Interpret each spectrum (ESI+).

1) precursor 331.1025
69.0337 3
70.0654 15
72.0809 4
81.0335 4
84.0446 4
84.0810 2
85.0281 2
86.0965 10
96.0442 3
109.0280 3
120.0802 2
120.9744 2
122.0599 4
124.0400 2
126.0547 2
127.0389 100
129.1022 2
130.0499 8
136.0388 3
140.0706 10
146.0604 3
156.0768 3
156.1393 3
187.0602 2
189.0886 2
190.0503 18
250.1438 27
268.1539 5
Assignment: By mass alone: 140.0706 C7H10NO2+, 130.0499 C5H8NO3+, 127.0389 C6H7O3+, 86.0965 C5H12N+, 70.0654 C4H8N+. Commonly read as 70.0654 (proline immonium), though other structures fit. Elutes at 2.2 min.

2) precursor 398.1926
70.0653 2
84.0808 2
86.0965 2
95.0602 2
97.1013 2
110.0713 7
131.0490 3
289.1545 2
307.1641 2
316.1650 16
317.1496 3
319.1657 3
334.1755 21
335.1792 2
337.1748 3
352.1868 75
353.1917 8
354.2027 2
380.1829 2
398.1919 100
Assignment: Best ion formula, uncertain: C18H28N3O7+. (p = 0.64). Elutes at 2.2 min.
Assigned peaks: 110.0713 = C5H8N3+; 131.0490 = C9H7O+; 316.1650 = C17H22N3O3+ loss of CH6O4; 334.1755 = C17H24N3O4+ loss of CH2O2 + H2O; 352.1868 = C17H26N3O5+ loss of CH2O2; 398.1919 = precursor

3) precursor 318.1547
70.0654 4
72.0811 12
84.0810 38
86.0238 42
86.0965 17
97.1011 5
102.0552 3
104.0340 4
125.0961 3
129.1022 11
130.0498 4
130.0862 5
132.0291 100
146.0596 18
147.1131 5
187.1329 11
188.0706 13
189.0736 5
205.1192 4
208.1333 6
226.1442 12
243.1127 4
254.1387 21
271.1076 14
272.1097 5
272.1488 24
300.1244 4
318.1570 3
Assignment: Neutral losses: CH2O2 to 272.1488, CH2O2 + H2O to 254.1387. By mass alone: 129.1022 C6H13N2O+, 86.0965 C5H12N+, 86.0238 C3H4NO2+, 84.0810 C5H10N+, 72.0811 C4H10N+. Commonly read as 86.0965 (leucine or isoleucine immonium), 84.0810 (lysine or pipecolate immonium), though other structures fit. Elutes at 2.2 min.

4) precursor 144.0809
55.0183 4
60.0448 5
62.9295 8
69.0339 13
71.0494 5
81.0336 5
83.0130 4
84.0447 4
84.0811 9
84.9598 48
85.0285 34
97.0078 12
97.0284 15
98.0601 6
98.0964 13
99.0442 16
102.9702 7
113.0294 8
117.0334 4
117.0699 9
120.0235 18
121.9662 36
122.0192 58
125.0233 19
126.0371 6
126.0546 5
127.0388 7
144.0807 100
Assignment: Best ion formula, uncertain: C10H10N+. The call may need more than this one scan. Elutes at 2.2 min.

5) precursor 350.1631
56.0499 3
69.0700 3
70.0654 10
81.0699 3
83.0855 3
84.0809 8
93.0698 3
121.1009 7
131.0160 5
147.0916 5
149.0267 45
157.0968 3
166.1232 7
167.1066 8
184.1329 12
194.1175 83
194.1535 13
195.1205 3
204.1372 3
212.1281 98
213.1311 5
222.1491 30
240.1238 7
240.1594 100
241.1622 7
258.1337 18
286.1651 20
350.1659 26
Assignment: Ranked ion formulas (unconfirmed): C15H28NO6S+ (score 0.81, explains 97%). The first would be C15H27NO6S as [M+H]+. Assuming C15H28NO6S+: fragments: 286.1651 C14H24NO5+, 258.1337 C12H20NO5+, 240.1594 C13H22NO3+, 240.1238 C12H18NO4+, 222.1491 C13H20NO2+, 212.1281 C11H18NO3+, 194.1535 C12H20NO+, 194.1175 C11H16NO2+, 184.1329 C10H18NO2+, 167.1066 C10H15O2+, 166.1232 C10H16NO+, 149.0267 C5H9O3S+, 131.0160 C5H7O2S+, 121.1009 C9H13+, 84.0809 C5H10N+, 70.0654 C4H8N+. Elutes at 2.3 min.

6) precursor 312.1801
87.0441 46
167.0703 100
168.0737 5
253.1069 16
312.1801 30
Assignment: Ion C16H26NO5+, likely [M]+ of C16H26NO5; structure open. (p = 0.75). Elutes at 2.3 min.
Assigned peaks: 87.0441 = C4H7O2+; 167.0703 = C9H11O3+ loss of C7H15NO2; 253.1069 = C13H17O5+ loss of C3H9N; 312.1801 = precursor

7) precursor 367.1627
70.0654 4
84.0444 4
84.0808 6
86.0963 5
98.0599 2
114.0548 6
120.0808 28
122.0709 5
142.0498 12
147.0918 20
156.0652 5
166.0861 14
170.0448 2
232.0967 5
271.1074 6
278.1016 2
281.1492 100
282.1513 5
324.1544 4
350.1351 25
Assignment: Best ion formula, uncertain: C16H23N4O6+. This scan alone may not settle the call. (p = 0.74). Elutes at 2.3 min.
Assigned peaks: 84.0444 = C4H6NO+; 84.0808 = C5H10N+; 86.0963 = C5H12N+; 114.0548 = C5H8NO2+; 120.0808 = C8H10N+; 122.0709 = C6H8N3+; 142.0498 = C6H8NO3+; 147.0918 = C9H11N2+; 156.0652 = C7H10NO3+; 166.0861 = C9H12NO2+; 232.0967 = C13H14NO3+ loss of C3H9N3O3; 271.1074 = C15H15N2O3+ loss of CH8N2O3; 281.1492 = C14H21N2O4+ loss of C2H2N2O2; 324.1544 = C15H22N3O5+ loss of HNCO; 350.1351 = C16H20N3O6+ loss of NH3

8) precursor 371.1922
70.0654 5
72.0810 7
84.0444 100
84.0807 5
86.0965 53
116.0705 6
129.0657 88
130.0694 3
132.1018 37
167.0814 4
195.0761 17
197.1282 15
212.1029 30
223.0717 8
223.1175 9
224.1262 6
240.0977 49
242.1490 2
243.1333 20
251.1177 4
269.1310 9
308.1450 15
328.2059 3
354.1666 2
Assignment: Ion C16H27N4O6+, likely [M+H]+ of C16H26N4O6; structure open. (p = 0.81). Elutes at 2.3 min.
Assigned peaks: 70.0654 = C4H8N+; 72.0810 = C4H10N+; 84.0444 = C4H6NO+; 84.0807 = C5H10N+; 86.0965 = C5H12N+; 116.0705 = C5H10NO2+; 129.0657 = C5H9N2O2+; 132.1018 = C6H14NO2+; 167.0814 = C8H11N2O2+; 195.0761 = C9H11N2O3+ loss of C7H16N2O3; 197.1282 = C10H17N2O2+ loss of C6H10N2O4; 212.1029 = C9H14N3O3+ loss of C7H13NO3; 223.0717 = C10H11N2O4+ loss of C6H16N2O2; 223.1175 = C9H19O6+ loss of C7H8N4; 240.0977 = C10H14N3O4+ loss of C6H13NO2; 243.1333 = C11H19N2O4+ loss of C5H8N2O2
Chance of each structure for C16H26N4O6 [M+H]+: CC(C)CC(NC(=O)C(CCC(N)=O)NC(=O)C1CCC(=O)N1)C(=O)O (in silico) 0.09; CCC(C)C(NC(=O)C(CCC(N)=O)NC(=O)C1CCC(=O)N1)C(=O)O (in silico) 0.03; none of these 0.88

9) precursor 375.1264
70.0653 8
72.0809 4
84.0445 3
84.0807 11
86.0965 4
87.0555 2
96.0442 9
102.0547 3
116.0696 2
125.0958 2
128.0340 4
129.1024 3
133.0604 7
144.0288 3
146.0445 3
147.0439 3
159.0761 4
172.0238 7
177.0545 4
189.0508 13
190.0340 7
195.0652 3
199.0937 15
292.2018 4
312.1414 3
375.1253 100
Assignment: Neutral losses: C6H8O6 to 199.0937. By mass alone: 159.0761 C6H11N2O3+, 129.1024 C6H13N2O+, 128.0340 C5H6NO3+, 125.0958 C8H13O+, 102.0547 C4H8NO2+, 96.0442 C5H6NO+, 87.0555 C3H7N2O+, 86.0965 C5H12N+, 84.0807 C5H10N+, 84.0445 C4H6NO+, 72.0809 C4H10N+, 70.0653 C4H8N+. Commonly read as 86.0965 (leucine or isoleucine immonium), 84.0807 (lysine or pipecolate immonium), 84.0445 (glutamate or glutamine fragment), though other structures fit. Elutes at 2.3 min.

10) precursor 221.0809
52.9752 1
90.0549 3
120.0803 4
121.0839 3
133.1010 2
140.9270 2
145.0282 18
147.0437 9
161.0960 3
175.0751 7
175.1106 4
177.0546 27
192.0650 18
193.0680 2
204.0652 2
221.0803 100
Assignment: Neutral losses: CH2O2 to 175.0751. By mass alone: 133.1010 C10H13+, 90.0549 C3H8NO2+. Elutes at 2.3 min.

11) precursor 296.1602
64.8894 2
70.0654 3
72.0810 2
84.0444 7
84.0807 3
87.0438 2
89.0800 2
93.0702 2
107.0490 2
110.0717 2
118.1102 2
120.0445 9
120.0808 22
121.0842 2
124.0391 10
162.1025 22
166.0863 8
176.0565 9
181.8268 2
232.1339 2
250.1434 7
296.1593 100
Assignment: Best ion formula, uncertain: C14H22N3O4+. (p = 0.76). Elutes at 2.3 min.
Assigned peaks: 70.0654 = C4H8N+; 72.0810 = C4H10N+; 84.0444 = C4H6NO+; 84.0807 = C5H10N+; 87.0438 = C4H7O2+; 93.0702 = C7H9+; 107.0490 = C7H7O+ loss of C7H15N3O3; 110.0717 = C5H8N3+ loss of C9H14O4; 120.0445 = C7H6NO+ loss of C7H16N2O3; 120.0808 = C8H10N+ loss of C6H12N2O4; 124.0391 = C6H6NO2+ loss of C8H16N2O2; 162.1025 = C9H12N3+ loss of C5H10O4; 166.0863 = C9H12NO2+ loss of C5H10N2O2; 296.1593 = precursor

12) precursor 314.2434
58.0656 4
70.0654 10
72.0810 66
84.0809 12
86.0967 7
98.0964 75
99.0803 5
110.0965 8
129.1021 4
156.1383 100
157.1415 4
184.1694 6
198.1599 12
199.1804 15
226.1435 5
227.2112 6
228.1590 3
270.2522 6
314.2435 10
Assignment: Best ion formula, uncertain: C16H32N3O3+. (p = 0.66). Elutes at 2.3 min.
Assigned peaks: 58.0656 = C3H8N+; 70.0654 = C4H8N+; 72.0810 = C4H10N+; 84.0809 = C5H10N+; 86.0967 = C5H12N+; 98.0964 = C6H12N+; 99.0803 = C6H11O+; 110.0965 = C7H12N+; 129.1021 = C6H13N2O+ loss of C10H19NO2; 156.1383 = C9H18NO+ loss of C7H14N2O2; 184.1694 = C11H22NO+ loss of C5H10N2O2; 198.1599 = C10H20N3O+ loss of C6H12O2; 199.1804 = C11H23N2O+ loss of C5H9NO2; 226.1435 = C12H20NO3+ loss of C4H12N2; 227.2112 = C13H27N2O+ loss of C3H5NO2; 314.2435 = precursor

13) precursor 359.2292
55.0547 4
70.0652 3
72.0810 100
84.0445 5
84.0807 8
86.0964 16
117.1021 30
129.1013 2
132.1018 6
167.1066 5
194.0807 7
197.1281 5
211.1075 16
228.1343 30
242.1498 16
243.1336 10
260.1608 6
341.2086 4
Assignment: [M+H]+ of C16H30N4O5; a weak lead is Val-Gln-Ile, CCC(C)C(NC(=O)C(CCC(N)=O)NC(=O)C(N)C(C)C)C(=O)O or something close to it. (p = 0.51). Elutes at 2.3 min.
Assigned peaks: 72.0810 = C4H10N+; 84.0445 = C4H6NO+; 84.0807 = C5H10N+; 86.0964 = C5H12N+; 117.1021 = C5H13N2O+; 132.1018 = C6H14NO2+; 167.1066 = C10H15O2+ loss of C6H16N4O3; 194.0807 = C10H12NO3+ loss of C6H19N3O2; 197.1281 = C10H17N2O2+ loss of C6H14N2O3; 211.1075 = C10H15N2O3+ loss of C6H16N2O2; 228.1343 = C10H18N3O3+ loss of C6H13NO2; 242.1498 = C11H20N3O3+ loss of C5H11NO2; 243.1336 = C11H19N2O4+ loss of C5H12N2O; 260.1608 = C11H22N3O4+ loss of C5H9NO
Chance of each structure for C16H30N4O5 [M+H]+: Val-Gln-Ile, CCC(C)C(NC(=O)C(CCC(N)=O)NC(=O)C(N)C(C)C)C(=O)O 0.15; Val-Gln-Leu, CC(C)CC(NC(=O)C(CCC(N)=O)NC(=O)C(N)C(C)C)C(=O)O 0.13; none of these 0.72

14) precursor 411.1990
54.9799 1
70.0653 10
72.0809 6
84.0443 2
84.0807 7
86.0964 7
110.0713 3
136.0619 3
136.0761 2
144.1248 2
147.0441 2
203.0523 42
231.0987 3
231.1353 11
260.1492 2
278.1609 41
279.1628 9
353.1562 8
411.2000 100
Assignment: Neutral losses: C6H12O6 to 231.1353. By mass alone: 136.0761 C8H10NO+, 136.0619 C5H6N5+, 110.0713 C5H8N3+, 86.0964 C5H12N+, 84.0807 C5H10N+, 72.0809 C4H10N+, 70.0653 C4H8N+. Commonly read as 86.0964 (leucine or isoleucine immonium), 84.0807 (lysine or pipecolate immonium), 70.0653 (proline immonium), though other structures fit. Ranked ion formulas (unconfirmed): C17H27N6O6+ (score 0.08, explains 91%). Elutes at 2.3 min.

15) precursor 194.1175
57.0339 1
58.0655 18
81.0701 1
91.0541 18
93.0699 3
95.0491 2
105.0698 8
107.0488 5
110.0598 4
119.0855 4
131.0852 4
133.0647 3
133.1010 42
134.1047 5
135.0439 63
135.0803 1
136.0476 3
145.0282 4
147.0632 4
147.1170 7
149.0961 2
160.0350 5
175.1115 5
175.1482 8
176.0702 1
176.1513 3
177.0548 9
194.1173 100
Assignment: Ion C11H16NO2+, likely [M+H]+ of C11H15NO2; structure open. (p = 0.76). Elutes at 2.3 min.
Assigned peaks: 58.0655 = C3H8N+ loss of C8H8O2; 91.0541 = C7H7+ loss of C4H9NO2; 93.0699 = C7H9+ loss of C4H7NO2; 105.0698 = C8H9+ loss of C3H7NO2; 107.0488 = C7H7O+ loss of C4H9NO; 110.0598 = C6H8NO+ loss of C5H8O; 119.0855 = C9H11+ loss of C2H5NO2; 131.0852 = C10H11+ loss of CH5NO2; 133.0647 = C9H9O+ loss of C2H7NO; 133.1010 = C10H13+ loss of CH3NO2; 135.0439 = C8H7O2+ loss of C3H9N; 194.1173 = precursor

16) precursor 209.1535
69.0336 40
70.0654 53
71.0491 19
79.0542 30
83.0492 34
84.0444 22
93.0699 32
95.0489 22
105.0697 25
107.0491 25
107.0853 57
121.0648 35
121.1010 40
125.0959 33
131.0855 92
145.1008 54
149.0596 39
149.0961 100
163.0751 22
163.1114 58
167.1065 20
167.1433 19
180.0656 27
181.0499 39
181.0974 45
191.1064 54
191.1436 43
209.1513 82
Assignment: Neutral losses: H2O to 191.1436, C2H2O to 167.1433, C3H6 to 167.1065, C2H6O to 163.1114. By mass alone: 167.1433 C11H19O+, 149.0961 C10H13O+, 125.0959 C8H13O+, 121.1010 C9H13+, 121.0648 C8H9O+, 107.0853 C8H11+, 107.0491 C7H7O+, 105.0697 C8H9+, 95.0489 C6H7O+, 93.0699 C7H9+, 83.0492 C5H7O+, 79.0542 C6H7+, 71.0491 C4H7O+, 69.0336 C4H5O+. Elutes at 2.3 min.

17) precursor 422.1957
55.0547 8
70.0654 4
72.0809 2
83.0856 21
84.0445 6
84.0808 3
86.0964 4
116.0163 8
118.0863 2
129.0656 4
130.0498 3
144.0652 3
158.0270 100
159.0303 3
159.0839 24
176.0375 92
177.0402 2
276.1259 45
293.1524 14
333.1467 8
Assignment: Ion C17H32N3O7S+, likely [M+H]+ of C17H31N3O7S; structure open. (p = 0.73). Elutes at 2.4 min.
Assigned peaks: 55.0547 = C4H7+; 70.0654 = C4H8N+; 83.0856 = C6H11+; 84.0445 = C4H6NO+; 116.0163 = C4H6NOS+; 158.0270 = C6H8NO2S+; 159.0839 = C8H15OS+; 176.0375 = C6H10NO3S+; 276.1259 = C12H22NO4S+ loss of C5H10N2O3; 293.1524 = C12H25N2O4S+ loss of C5H7NO3; 333.1467 = C14H25N2O5S+ loss of C3H7NO2

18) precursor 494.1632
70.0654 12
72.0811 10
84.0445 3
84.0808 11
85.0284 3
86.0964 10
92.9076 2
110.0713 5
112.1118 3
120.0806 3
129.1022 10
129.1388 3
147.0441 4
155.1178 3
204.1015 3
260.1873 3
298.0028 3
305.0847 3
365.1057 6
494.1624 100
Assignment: By mass alone: 155.1178 C8H15N2O+, 129.1388 C7H17N2+, 129.1022 C6H13N2O+, 120.0806 C8H10N+, 112.1118 C7H14N+, 110.0713 C5H8N3+, 86.0964 C5H12N+, 85.0284 C4H5O2+, 84.0808 C5H10N+, 84.0445 C4H6NO+, 72.0811 C4H10N+, 70.0654 C4H8N+. Commonly read as 120.0806 (phenylalanine immonium), 110.0713 (histidine immonium), 86.0964 (leucine or isoleucine immonium), though other structures fit. Elutes at 2.4 min.

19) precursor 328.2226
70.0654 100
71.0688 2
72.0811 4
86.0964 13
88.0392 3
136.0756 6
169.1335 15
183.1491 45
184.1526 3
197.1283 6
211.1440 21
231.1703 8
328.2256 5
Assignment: [M+H]+ of C16H29N3O4; a weak lead is CCC(C)C(NC(=O)C1CCCN1C(=O)C(N)C(C)C)C(=O)O or something close to it. (p = 0.52). Elutes at 2.4 min.
Assigned peaks: 70.0654 = C4H8N+; 72.0811 = C4H10N+; 86.0964 = C5H12N+; 136.0756 = C8H10NO+ loss of C8H20N2O3; 169.1335 = C9H17N2O+ loss of C7H13NO3; 183.1491 = C10H19N2O+ loss of C6H11NO3; 197.1283 = C10H17N2O2+ loss of C6H13NO2; 211.1440 = C11H19N2O2+ loss of C5H11NO2; 231.1703 = C11H23N2O3+ loss of C5H7NO; 328.2256 = precursor
Chance of each structure for C16H29N3O4 [M+H]+: Ile-Pro-Val, CCC(C)C(N)C(=O)N1CCCC1C(=O)NC(C(=O)O)C(C)C 0.28; Leu-Pro-Val, CC(C)CC(N)C(=O)N1CCCC1C(=O)NC(C(=O)O)C(C)C 0.10; CCC(C)C(NC(=O)C1CCCN1C(=O)C(N)C(C)C)C(=O)O 0.03; none of these 0.59

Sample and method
Source given for the study: C57BL/6N
MS platform: Q Exactive
Study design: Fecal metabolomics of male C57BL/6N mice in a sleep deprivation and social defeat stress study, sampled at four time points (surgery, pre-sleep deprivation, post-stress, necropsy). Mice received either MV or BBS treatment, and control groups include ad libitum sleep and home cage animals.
Material: control food
Extract: methanol-water (1:1)
Method: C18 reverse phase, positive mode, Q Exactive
Latitude and longitude as deposited: 42.06 N, 87.67 W
Time: pre sleep deprivation
Dataset: ONR Primary - Stool
MassIVE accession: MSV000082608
